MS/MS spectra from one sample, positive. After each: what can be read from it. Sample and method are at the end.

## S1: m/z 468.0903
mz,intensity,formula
97.030,135,
98.034,94,C3H4N3O+
102.033,87,C7H4N+
129.107,87,
135.034,194,
136.061,163,
137.059,118,
152.056,999,
231.057,114,
246.024,156,
252.076,90,
338.883,94,
385.872,94,
445.079,121,
Result: Best ion formula, uncertain: C17H19N5O9P+. Likely class: Purine nucleotides. (p = 0.58). Retention time: 91 s.
Candidates for C17H18N5O9P [M+H]+, with the chance of each: Nc1nc2c(ncn2C2OC(COP(=O)(O)Oc3ccccc3C=O)C(O)C2O)c(=O)[nH]1 (32%); Nc1nc2c(ncn2C2OC(COc3ccccc3C=O)C(OP(=O)(O)O)C2O)c(=O)[nH]1 (5%); not listed (63%)

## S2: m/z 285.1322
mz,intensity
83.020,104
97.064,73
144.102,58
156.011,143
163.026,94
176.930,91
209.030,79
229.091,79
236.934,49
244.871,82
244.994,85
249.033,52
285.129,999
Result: Best ion formula, uncertain: C12H22NaO6+. This ion alone may not settle the call. Retention time: 167 s.

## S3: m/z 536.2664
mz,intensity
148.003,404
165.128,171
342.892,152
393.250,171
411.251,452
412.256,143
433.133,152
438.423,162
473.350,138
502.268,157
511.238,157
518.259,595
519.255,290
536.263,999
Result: The ion is C26H43NNaO7S+. This scan alone may not settle the call. Retention time: 232 s.

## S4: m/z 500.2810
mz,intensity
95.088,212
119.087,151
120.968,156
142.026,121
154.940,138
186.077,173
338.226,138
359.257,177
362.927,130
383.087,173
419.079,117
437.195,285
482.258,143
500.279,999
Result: Best ion formula, uncertain: C25H43NO7P+. This scan alone may not settle the call. Retention time: 391 s.

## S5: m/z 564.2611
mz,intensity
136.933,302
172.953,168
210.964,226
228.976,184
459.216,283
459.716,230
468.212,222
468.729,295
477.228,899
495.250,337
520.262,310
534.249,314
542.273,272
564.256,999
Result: Best ion formula, uncertain: C33H34N5O4+. Retention time: 483 s.

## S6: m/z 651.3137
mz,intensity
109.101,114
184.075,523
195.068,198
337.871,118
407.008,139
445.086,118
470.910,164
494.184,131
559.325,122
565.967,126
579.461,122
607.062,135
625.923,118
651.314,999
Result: Fragments with one fitting formula: 109.101 C8H13+. No confident formula. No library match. Retention time: 521 s.

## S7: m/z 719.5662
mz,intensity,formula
121.106,21,
125.000,38,
184.074,999,C5H15NO4P+
185.079,46,
577.521,371,
578.524,111,
579.531,24,
719.568,362,C39H80N2O7P+ precursor
Result: Ion C39H80N2O7P+, likely [M+H]+ of C39H79N2O7P; structure open. (p = 0.87). Retention time: 750 s.

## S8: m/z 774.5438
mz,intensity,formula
87.044,149,C4H7O2+
164.001,133,
264.268,312,C18H34N+
385.273,668,
386.284,234,
390.274,393,C20H41NO4P+
630.556,152,
633.526,223,C43H69O3+ (C2H8NO4P lost)
728.474,138,
731.485,135,
771.458,152,
771.515,395,
772.523,248,
774.540,999,C45H77NO7P+ precursor
Result: Best ion formula, uncertain: C45H77NO7P+. Likely class: Glycerophospholipids. (p = 0.74). Retention time: 824 s.

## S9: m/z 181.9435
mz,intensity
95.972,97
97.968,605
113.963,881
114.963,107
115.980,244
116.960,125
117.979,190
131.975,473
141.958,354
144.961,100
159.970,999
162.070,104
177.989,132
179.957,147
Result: Reads as inorganic or metal-containing ion. (p = 0.80). Retention time: 901 s.

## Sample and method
Sample origin: Mus musculus
MS platform: maXis
Preparation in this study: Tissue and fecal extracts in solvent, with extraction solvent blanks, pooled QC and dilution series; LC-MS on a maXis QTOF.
Sample metadata: material: fetal intestine
Title: CalTech murine model autism study
Keywords: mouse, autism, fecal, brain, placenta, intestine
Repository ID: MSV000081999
